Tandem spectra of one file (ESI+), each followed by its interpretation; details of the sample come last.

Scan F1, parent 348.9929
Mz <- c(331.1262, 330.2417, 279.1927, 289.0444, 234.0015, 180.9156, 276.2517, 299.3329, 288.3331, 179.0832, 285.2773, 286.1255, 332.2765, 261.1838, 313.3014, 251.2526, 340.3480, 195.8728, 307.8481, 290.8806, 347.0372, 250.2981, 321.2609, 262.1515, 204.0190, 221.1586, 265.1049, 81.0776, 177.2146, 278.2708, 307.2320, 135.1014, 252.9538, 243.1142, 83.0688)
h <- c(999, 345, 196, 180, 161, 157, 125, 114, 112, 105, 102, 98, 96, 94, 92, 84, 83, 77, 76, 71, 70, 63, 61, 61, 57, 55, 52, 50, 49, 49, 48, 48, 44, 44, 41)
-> Reads as inorganic or metal-containing ion. A better scan would help confirm this. RT 90.1 min.

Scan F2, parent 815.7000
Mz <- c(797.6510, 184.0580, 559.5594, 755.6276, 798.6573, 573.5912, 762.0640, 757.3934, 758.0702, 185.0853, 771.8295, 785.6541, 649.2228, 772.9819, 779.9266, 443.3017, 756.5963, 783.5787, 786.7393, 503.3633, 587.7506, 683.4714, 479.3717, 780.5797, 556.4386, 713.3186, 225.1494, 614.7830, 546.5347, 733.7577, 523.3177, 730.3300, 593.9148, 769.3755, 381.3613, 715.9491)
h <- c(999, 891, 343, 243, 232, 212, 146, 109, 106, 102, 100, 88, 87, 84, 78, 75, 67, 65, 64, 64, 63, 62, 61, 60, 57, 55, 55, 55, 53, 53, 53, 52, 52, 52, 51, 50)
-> Best ion formula, uncertain: C47H96N2O6P+. RT 89.7 min.

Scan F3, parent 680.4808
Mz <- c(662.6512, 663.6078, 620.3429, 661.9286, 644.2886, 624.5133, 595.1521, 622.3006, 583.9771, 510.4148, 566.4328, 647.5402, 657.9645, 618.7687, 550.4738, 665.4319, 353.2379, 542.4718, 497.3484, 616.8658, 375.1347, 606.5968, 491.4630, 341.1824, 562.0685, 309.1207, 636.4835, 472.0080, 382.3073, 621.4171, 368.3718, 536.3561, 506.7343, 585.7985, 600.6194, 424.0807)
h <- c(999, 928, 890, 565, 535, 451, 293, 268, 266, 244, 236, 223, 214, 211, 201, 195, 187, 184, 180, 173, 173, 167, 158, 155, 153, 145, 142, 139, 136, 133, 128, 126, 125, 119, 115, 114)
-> Best ion formula, uncertain: C42H67NO4P+. This ion alone may not settle the call. RT 89.9 min.

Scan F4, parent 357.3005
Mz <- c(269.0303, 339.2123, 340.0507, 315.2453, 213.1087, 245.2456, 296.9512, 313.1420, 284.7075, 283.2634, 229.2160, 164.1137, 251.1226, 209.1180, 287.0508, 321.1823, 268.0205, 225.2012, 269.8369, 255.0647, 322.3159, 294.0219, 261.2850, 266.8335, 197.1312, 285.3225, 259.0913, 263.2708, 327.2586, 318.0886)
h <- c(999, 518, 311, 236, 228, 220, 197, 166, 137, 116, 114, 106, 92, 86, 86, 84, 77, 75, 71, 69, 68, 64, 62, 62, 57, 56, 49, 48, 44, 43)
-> Best ion formula, uncertain: C21H41O4+. A better scan would help confirm this. RT 89.6 min.

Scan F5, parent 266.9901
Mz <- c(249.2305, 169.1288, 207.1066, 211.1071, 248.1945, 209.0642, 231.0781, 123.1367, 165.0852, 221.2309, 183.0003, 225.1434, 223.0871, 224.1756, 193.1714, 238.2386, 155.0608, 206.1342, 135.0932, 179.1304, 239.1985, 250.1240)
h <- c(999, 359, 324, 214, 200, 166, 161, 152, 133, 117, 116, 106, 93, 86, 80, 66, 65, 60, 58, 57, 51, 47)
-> Reads as inorganic or metal-containing ion. A better scan would help confirm this. RT 89.6 min.

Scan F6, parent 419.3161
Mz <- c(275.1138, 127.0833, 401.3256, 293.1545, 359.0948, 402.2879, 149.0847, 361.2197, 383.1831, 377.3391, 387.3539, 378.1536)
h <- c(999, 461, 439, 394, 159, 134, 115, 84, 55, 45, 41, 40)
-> Best ion formula, uncertain: C26H43O4+. A better scan would help confirm this. Some main peaks are unassigned, so the spectrum may be mixed. RT 90.0 min.

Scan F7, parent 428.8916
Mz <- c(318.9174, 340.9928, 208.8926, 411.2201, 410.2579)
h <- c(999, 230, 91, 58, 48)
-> The ion is C9H16Cl6O4P+. A better scan would help confirm this. RT 90.0 min.

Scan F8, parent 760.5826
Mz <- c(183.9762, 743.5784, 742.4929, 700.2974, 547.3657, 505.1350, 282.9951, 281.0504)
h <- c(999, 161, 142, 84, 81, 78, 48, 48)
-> Best ion formula, uncertain: C42H83NO8P+. Class: Glycerophospholipids. RT 89.4 min.

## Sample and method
Organism: Homo sapiens
Acquired on: LTQ Orbitrap Velos
Strain: Calu-3
Extract: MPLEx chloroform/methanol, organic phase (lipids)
Material: cultured lung cells, lipid extract
Time: 24 h
Method: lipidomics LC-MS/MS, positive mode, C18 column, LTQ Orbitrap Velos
Treatment: pandemic H1N1 influenza virus (Cal04)
Dataset: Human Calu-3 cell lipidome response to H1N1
Tags: omics, lipidomics, H7N9
